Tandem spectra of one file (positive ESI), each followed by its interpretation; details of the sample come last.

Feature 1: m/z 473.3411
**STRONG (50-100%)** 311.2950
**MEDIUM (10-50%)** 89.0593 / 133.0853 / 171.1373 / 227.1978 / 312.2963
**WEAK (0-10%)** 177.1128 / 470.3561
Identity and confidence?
Tentatively Phylloquinone, CC(=CCC1=C(C)C(=O)c2ccccc2C1=O)CCCC(C)CCCC(C)CCCC(C)C or a related isomer (C31H46O2, [M+Na]+). This scan alone may not settle the call. Eluted at 474 s.
Peak assignments: 311.2950: C20H39O2+ (C11H7Na lost); 171.1373: C10H19O2+
Chance of each structure for C31H46O2 [M+Na]+: Phylloquinone, CC(=CCC1=C(C)C(=O)c2ccccc2C1=O)CCCC(C)CCCC(C)CCCC(C)C 51%; none of these 49%

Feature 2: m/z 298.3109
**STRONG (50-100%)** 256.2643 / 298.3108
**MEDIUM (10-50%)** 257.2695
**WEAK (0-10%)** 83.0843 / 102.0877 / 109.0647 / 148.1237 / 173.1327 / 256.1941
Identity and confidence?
Ion C19H40NO+, likely [M+H]+ of C19H39NO; structure open. Likely class: Fatty Acyls. This scan alone may not settle the call. Eluted at 475 s.
Peak assignments: 298.3108: C19H40NO+ precursor; 256.2643: C16H34NO+ (C3H6 lost)
Chance of each structure for C19H39NO [M+H]+: Hexadecanoic acid propylamide, CCCCCCCCCCCCCCCC(=O)NCCC 20%; N,N-dimethylheptadecanamide, CCCCCCCCCCCCCCCCC(=O)N(C)C 10%; none of these 70%

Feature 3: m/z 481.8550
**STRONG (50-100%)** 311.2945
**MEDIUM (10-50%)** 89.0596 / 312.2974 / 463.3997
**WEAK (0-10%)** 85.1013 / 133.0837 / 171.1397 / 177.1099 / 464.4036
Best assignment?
Fragments with one fitting formula: 89.0596 C4H9O2+, 85.1013 C6H13+. Eluted at 476 s.

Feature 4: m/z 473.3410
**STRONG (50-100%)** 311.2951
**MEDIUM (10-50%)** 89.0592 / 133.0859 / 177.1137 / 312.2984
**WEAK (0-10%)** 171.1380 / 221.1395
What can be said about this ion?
Tentatively Phylloquinone, CC(=CCC1=C(C)C(=O)c2ccccc2C1=O)CCCC(C)CCCC(C)CCCC(C)C or a related isomer (C31H46O2, [M+Na]+). This scan alone may not settle the call. Eluted at 476 s.
Peak assignments: 311.2951: C20H39O2+ (C11H7Na lost); 171.1380: C10H19O2+
Chance of each structure for C31H46O2 [M+Na]+: Phylloquinone, CC(=CCC1=C(C)C(=O)c2ccccc2C1=O)CCCC(C)CCCC(C)CCCC(C)C 50%; none of these 50%

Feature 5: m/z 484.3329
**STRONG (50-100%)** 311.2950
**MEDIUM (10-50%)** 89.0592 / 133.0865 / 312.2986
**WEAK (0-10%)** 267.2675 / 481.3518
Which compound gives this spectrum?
Fragments with one fitting formula: 89.0592 C4H9O2+. Eluted at 476 s.

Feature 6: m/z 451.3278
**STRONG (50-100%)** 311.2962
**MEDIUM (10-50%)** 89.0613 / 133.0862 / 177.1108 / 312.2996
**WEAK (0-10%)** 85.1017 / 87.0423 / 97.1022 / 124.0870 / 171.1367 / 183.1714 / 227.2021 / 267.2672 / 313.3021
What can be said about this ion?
Fragments with one fitting formula: 85.1017 C6H13+. Eluted at 477 s.

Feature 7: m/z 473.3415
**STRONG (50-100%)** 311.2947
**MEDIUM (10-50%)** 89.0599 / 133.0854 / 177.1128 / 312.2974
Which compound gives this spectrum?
Tentatively Phylloquinone, CC(=CCC1=C(C)C(=O)c2ccccc2C1=O)CCCC(C)CCCC(C)CCCC(C)C or a related isomer (C31H46O2, [M+Na]+). This scan alone may not settle the call. Eluted at 477 s.
Peak assignments: 311.2947: C20H39O2+ (C11H7Na lost)
Chance of each structure for C31H46O2 [M+Na]+: Phylloquinone, CC(=CCC1=C(C)C(=O)c2ccccc2C1=O)CCCC(C)CCCC(C)CCCC(C)C 51%; none of these 49%

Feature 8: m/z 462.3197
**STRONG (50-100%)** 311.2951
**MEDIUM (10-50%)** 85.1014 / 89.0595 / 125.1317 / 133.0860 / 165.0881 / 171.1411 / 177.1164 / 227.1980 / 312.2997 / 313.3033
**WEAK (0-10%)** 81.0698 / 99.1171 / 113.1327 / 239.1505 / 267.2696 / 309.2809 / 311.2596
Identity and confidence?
Best ion formula, uncertain: C27H44NO5+. This scan alone may not settle the call. Eluted at 477 s.
Peak assignments: 311.2951: C20H39O2+ (C7H5NO3 lost); 311.2596: C19H35O3+ (C8H9NO2 lost); 267.2696: C18H35O+ (C9H9NO4 lost); 125.1317: C9H17+; 113.1327: C8H17+; 99.1171: C7H15+; 85.1014: C6H13+; 81.0698: C6H9+
Chance of each structure for C27H40O5 [M+NH4]+: Nummularogenin, CC1CCC2(OC1)OC1CC3C4CCC5CC(O)C(=O)CC5(C)C4CC(=O)C3(C)C1C2C 7%; CC1CCC2(OC1)OC1CC3C4CCC5CC(O)CCC5(C)C4C(=O)C(=O)C3(C)C1C2C 6%; Kammogenin, CC1CCC2(OC1)OC1CC3C4CC=C5CC(O)C(O)CC5(C)C4CC(=O)C3(C)C1C2C 5%; CC1COC2(OC3CC4C5CCC6CC(O)CCC6(C)C5CC(=O)C4(C)C3C2C)C(=O)C1 3%; none of these 79%

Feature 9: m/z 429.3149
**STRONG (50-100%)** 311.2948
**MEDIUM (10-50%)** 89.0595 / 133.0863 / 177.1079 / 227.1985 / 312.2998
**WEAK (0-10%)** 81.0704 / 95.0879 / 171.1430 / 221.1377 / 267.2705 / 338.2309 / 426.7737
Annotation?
Fragments with one fitting formula: 89.0595 C4H9O2+. Eluted at 478 s.

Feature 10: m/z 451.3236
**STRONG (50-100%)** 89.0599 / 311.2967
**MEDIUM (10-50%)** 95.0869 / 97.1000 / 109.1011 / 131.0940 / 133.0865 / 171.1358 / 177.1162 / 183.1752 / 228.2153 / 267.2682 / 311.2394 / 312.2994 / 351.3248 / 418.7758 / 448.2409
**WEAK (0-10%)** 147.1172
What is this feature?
Fragments with one fitting formula: 147.1172 C11H15+, 109.1011 C8H13+, 89.0599 C4H9O2+. Often a marker: 89.0599 (polyethylene glycol unit); isomers are possible. Eluted at 479 s.

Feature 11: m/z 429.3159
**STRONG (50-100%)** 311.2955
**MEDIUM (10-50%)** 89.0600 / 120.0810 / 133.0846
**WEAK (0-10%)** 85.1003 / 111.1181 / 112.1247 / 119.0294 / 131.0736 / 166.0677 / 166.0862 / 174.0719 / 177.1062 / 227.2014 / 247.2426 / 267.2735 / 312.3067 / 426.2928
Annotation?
Fragments with one fitting formula: 120.0810 C8H10N+, 89.0600 C4H9O2+. Often a marker: 89.0600 (polyethylene glycol unit); isomers are possible. Eluted at 480 s.

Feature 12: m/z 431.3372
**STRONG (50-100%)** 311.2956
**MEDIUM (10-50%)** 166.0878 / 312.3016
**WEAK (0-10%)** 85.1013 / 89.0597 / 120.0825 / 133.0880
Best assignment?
Tentatively 2-[2-(2-octadecanoyloxyethoxy)ethoxy]acetic acid, CCCCCCCCCCCCCCCCCC(=O)OCCOCCOCC(=O)O or a related isomer (C24H46O6, [M+H]+). Eluted at 480 s.
Peak assignments: 311.2956: C20H39O2+ (C4H8O4 lost); 85.1013: C6H13+
Chance of each structure for C24H46O6 [M+H]+: 2-[2-(2-octadecanoyloxyethoxy)ethoxy]acetic acid, CCCCCCCCCCCCCCCCCC(=O)OCCOCCOCC(=O)O 61%; Sorbitan stearate, CCCCCCCCCCCCCCCCCC(=O)OCC(O)C1OCC(O)C1O 13%; none of these 26%

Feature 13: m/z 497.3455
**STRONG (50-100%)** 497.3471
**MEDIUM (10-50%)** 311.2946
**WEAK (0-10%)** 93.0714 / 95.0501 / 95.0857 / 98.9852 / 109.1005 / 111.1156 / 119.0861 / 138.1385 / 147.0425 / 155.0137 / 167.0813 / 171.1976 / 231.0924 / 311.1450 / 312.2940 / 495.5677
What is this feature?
Best ion formula, uncertain: C26H50NaO7+. Another ion of the same compound would help confirm this. Eluted at 483 s.

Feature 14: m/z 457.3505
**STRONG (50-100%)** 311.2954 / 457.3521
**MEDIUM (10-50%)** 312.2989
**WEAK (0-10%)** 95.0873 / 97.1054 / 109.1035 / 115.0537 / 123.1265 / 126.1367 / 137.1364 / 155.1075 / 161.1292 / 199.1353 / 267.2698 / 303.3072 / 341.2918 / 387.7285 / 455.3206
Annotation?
Best ion formula, uncertain: C26H49O6+. This scan alone may not settle the call. Eluted at 484 s.
Peak assignments: 457.3521: C26H49O6+ precursor; 311.2954: C20H39O2+ (C6H10O4 lost); 267.2698: C18H35O+ (C8H14O5 lost); 155.1075: C9H15O2+; 115.0537: C9H7+

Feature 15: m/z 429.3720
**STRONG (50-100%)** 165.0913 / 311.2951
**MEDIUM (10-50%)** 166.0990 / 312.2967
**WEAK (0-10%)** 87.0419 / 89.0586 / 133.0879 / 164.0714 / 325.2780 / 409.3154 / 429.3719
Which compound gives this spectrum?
Best ion formula, uncertain: C29H49O2+. This scan alone may not settle the call. Eluted at 484 s.
Peak assignments: 429.3719: C29H49O2+ precursor; 311.2951: C20H39O2+ (C9H10 lost); 166.0990: C10H14O2+•; 165.0913: C10H13O2+

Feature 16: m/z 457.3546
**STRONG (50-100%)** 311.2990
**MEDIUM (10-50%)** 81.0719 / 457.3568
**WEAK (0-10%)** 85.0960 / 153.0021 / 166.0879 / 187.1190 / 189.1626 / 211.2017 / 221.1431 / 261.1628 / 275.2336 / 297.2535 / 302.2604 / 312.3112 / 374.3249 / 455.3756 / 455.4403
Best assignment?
Best ion formula, uncertain: C26H49O6+. This scan alone may not settle the call. Some main peaks are unassigned, so the spectrum may be mixed. Eluted at 486 s.

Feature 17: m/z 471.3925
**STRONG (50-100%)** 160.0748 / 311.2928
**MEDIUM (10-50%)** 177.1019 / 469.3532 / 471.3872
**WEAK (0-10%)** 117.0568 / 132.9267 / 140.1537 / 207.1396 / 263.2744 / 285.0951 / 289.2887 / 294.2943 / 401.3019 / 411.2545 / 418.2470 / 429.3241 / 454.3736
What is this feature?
Best ion formula, uncertain: C30H51N2O2+. This scan alone may not settle the call. Eluted at 487 s.

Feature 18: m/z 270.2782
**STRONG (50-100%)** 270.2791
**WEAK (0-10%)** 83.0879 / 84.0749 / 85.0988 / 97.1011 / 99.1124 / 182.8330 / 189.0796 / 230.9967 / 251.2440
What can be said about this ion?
Best ion formula, uncertain: C17H36NO+. This scan alone may not settle the call. Eluted at 487 s.

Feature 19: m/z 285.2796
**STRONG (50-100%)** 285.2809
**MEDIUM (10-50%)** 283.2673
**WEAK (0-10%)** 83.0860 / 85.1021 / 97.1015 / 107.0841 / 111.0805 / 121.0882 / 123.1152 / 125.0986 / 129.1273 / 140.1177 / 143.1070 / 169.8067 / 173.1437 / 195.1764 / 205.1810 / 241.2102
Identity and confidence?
Ion C18H37O2+, likely [M+H]+ of C18H36O2; structure open. Eluted at 488 s.

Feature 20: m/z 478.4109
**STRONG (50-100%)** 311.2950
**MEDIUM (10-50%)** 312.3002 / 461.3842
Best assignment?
Ion formula C26H56NO6+; adduct and structure open. Some main peaks are unassigned, so the spectrum may be mixed. Eluted at 489 s.

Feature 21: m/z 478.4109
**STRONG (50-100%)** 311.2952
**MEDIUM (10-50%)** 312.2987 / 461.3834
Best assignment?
Ion formula C26H56NO6+; adduct and structure open. Some main peaks are unassigned, so the spectrum may be mixed. Eluted at 490 s.

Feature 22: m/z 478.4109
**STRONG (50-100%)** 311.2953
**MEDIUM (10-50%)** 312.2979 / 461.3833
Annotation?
Ion formula C26H56NO6+; adduct and structure open. Some main peaks are unassigned, so the spectrum may be mixed. Eluted at 491 s.

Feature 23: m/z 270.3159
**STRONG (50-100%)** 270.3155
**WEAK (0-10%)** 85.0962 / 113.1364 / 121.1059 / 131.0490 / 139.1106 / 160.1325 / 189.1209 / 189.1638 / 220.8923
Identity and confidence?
Best ion formula, uncertain: C18H40N+. Eluted at 494 s.

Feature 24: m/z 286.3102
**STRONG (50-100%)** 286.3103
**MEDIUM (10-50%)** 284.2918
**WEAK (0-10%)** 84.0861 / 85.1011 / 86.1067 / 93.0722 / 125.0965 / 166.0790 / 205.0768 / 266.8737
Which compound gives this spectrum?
Best ion formula, uncertain: C18H40NO+. This scan alone may not settle the call. Eluted at 497 s.

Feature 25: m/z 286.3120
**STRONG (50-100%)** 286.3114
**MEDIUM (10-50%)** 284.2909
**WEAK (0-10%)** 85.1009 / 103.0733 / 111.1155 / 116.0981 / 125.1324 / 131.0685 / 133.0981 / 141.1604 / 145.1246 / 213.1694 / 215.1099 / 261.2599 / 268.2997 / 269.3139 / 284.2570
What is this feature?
Best ion formula, uncertain: C18H40NO+. This scan alone may not settle the call. Eluted at 497 s.

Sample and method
Organism or sample type: Homo sapiens
Mass spectrometer: maXis impact HD
Preparation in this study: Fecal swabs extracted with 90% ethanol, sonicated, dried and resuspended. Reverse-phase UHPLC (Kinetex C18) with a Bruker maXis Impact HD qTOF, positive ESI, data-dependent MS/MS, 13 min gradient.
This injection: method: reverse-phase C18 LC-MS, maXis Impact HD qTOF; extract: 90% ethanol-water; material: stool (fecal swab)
Dataset: American Gut Phase 1 - Metabolomics
Tags: human, stool, fecal, metabolome
Accession: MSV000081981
